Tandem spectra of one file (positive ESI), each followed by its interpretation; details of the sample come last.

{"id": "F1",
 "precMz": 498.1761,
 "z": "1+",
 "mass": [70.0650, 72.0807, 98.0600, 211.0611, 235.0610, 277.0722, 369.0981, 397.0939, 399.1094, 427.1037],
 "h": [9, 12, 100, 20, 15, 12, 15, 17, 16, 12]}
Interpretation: Ion formula probably C26H28NO9+. Confidence 0.81. tR 9.5 min.
Peaks: m/z 70.0650 C4H8N+ | m/z 72.0807 C4H10N+ | m/z 98.0600 C5H8NO+ | m/z 277.0722 C17H11NO3+• | m/z 369.0981 C20H17O7+ (C6H11NO2 lost) | m/z 397.0939 C24H15NO5+• | m/z 399.1094 C24H17NO5+• | m/z 427.1037 C22H19O9+ (C4H9N lost)

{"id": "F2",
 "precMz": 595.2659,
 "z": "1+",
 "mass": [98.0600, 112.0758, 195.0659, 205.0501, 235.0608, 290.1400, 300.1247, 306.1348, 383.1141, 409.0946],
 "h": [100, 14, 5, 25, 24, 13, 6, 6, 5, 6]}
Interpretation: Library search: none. No confident formula. Low-mass fragments fit 112.0758 C6H10NO+, 98.0600 C5H8NO+. tR 9.5 min.

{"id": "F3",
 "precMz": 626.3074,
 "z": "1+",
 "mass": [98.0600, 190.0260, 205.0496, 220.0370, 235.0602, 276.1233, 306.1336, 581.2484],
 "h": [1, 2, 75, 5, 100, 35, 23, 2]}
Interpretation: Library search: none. Ranked ion formulas (unconfirmed): C33H44N3O9+ (100% of fragment height). tR 9.6 min.

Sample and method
Organism or sample type: Piper
Mass spectrometer: Orbitrap ID-X
Preparation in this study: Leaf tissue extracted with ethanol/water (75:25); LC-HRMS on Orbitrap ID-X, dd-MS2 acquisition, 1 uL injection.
Extract: ethanol/water 75:25
Material: leaf
Method: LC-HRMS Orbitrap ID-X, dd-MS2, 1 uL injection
Data set: Piper Plants LC-HRMS Screening
Repository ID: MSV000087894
